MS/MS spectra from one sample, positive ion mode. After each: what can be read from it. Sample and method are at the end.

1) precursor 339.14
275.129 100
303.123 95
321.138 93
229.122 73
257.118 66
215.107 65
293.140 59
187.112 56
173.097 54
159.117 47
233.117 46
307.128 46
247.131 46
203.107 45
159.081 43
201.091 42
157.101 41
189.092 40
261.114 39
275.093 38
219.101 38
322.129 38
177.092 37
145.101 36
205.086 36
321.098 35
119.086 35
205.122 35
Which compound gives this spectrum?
Reads as calcium adduct ion (CaC17H28O2Cl+). Retention time: 4.4 min.

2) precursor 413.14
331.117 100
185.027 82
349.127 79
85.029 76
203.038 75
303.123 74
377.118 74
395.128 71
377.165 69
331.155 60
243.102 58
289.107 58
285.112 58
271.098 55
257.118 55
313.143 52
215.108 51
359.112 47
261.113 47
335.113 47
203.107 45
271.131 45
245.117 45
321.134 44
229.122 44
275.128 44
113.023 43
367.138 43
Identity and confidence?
Reads as calcium adduct ion (CaC14H31NO8S+). Retention time: 4.5 min.

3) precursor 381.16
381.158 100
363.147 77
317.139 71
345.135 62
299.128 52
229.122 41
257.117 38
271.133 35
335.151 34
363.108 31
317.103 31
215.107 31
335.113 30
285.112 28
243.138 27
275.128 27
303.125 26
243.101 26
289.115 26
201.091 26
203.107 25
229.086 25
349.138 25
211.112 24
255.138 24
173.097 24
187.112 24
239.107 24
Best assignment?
Reads as calcium adduct ion (CaC13H31N3O5S+). Retention time: 4.4 min.

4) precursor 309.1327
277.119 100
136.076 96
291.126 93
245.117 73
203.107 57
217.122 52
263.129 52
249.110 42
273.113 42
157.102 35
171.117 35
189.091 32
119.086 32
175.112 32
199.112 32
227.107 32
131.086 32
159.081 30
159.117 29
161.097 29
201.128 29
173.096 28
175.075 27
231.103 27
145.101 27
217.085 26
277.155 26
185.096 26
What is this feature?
Fragments with one fitting formula: 171.117 C13H15+, 159.117 C12H15+, 136.076 C8H10NO+, 131.086 C10H11+, 119.086 C9H11+. Commonly read as 136.076 (tyrosine immonium), though other structures fit. Retention time: 4.5 min.

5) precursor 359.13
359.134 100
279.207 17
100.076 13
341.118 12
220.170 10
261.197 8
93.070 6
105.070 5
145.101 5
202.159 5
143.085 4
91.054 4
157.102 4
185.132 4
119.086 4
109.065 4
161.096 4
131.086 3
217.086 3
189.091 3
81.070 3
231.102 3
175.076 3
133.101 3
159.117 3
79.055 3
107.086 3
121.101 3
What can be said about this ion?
Fragments with one fitting formula: 159.117 C12H15+, 143.085 C11H11+, 131.086 C10H11+, 121.101 C9H13+, 119.086 C9H11+, 109.065 C7H9O+, 107.086 C8H11+, 105.070 C8H9+, 100.076 C5H10NO+, 93.070 C7H9+, 91.054 C7H7+, 81.070 C6H9+, 79.055 C6H7+. Commonly read as 91.054 (benzyl or tropylium), though other structures fit. Retention time: 4.4 min.

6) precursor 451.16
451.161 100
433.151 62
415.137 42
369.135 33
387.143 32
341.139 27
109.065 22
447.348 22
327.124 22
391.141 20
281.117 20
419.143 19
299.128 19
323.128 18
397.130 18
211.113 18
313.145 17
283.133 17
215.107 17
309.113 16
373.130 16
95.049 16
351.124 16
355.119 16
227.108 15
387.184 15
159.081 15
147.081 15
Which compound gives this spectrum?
Fragments with one fitting formula: 109.065 C7H9O+, 95.049 C6H7O+. Retention time: 4.5 min.

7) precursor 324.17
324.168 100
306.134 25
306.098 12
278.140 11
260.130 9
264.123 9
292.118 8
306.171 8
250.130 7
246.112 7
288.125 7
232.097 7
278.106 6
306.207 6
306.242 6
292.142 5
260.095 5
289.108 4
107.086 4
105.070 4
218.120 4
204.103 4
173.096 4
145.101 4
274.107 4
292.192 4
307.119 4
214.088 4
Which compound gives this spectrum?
Reads as calcium adduct ion (CaC12H30NO6+). Retention time: 4.4 min.

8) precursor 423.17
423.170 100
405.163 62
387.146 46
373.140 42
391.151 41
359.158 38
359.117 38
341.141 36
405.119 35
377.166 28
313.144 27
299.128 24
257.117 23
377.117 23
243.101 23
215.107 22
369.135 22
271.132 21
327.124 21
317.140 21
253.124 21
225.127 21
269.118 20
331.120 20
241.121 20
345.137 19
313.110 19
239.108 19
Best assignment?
Likely metal adduct ion. A better scan would help confirm this. Retention time: 4.4 min.

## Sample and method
Source given for the study: environmental samples
Mass spectrometer: Q Exactive
Method: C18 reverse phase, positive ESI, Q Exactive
Material: seawater dissolved organic matter
Extract: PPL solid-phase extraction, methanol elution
Latitude and longitude as deposited: 34.85 N, 121.52 W
Study: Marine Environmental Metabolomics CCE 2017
